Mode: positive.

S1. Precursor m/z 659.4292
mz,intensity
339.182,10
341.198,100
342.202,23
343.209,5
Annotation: Ion formula probably C40H60NaO6+. Another ion of the same compound would help confirm this. Retention time: 280 s.

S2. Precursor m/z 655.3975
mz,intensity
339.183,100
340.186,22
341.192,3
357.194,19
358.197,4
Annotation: Composition C40H56NaO6+; not identified further. Retention time: 286 s.

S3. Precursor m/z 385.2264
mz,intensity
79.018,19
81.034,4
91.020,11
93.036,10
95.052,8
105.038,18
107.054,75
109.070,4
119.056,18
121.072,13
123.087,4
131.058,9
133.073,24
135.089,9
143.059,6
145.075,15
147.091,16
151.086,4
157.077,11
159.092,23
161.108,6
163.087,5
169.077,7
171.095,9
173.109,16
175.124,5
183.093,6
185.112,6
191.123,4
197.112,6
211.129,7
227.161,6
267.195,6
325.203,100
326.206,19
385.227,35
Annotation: By mass alone: 161.108 C10H13N2+, 159.092 C10H11N2+, 79.018 C5H3O+. Retention time: 286 s.

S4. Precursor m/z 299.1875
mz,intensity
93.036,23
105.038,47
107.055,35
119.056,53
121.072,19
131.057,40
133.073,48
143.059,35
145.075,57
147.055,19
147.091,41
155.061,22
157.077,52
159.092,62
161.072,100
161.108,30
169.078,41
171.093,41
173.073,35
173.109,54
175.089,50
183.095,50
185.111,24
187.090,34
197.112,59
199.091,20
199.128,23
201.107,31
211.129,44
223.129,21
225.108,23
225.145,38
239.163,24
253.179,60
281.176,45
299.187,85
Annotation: Precursor loses H2O to 281.176. By mass alone: 159.092 C10H11N2+, 155.061 C10H7N2+. Retention time: 292 s.

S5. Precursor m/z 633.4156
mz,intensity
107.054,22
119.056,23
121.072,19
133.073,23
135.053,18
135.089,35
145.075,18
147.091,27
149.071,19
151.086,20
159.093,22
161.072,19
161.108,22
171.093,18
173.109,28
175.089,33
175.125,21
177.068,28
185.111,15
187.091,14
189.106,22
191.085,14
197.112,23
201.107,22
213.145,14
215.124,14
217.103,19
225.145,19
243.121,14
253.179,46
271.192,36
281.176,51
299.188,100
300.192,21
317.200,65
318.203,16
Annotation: Ion formula probably C40H57O6+. Another ion of the same compound would help confirm this. Some main peaks are unassigned, so the spectrum may be mixed. Retention time: 293 s.

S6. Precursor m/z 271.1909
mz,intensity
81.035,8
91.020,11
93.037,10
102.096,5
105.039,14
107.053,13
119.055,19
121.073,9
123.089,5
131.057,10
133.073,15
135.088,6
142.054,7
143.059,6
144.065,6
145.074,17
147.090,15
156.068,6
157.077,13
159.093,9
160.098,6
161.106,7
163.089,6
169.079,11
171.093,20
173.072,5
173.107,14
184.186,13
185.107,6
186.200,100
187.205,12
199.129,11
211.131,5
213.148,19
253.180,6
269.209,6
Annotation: Ion formula probably C15H27O4+. Retention time: 294 s.

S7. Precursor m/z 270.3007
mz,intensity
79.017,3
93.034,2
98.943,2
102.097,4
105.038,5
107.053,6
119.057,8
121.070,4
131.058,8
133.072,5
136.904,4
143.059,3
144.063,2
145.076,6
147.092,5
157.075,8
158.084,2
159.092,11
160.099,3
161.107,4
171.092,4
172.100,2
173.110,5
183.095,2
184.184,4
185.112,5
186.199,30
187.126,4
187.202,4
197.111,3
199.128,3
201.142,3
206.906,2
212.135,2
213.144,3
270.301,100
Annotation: Unassigned. Retention time: 298 s.

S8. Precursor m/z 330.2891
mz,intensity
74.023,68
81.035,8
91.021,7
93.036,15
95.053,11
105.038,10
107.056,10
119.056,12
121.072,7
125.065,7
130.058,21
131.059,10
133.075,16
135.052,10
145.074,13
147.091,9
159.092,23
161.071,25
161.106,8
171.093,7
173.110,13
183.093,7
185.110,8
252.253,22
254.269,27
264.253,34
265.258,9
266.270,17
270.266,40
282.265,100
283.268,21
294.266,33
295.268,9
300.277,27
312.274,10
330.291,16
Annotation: Precursor loses CH2O to 300.277. By mass alone: 159.092 C10H11N2+, 74.023 C2H4NO2+. Retention time: 309 s.

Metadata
Source: Sarcophyton glaucum
Instrument: maXis
This injection: method: C18 reverse phase, ESI positive, maXis; strain: S. glaucum clade D; material: soft coral crude extract; extract: dichloromethane-methanol (1:1); latitude and longitude as deposited: 7.31 N, 134.23 E; setting: Siaies Tunnel
Study: Sarcophyton coral samples from Palau
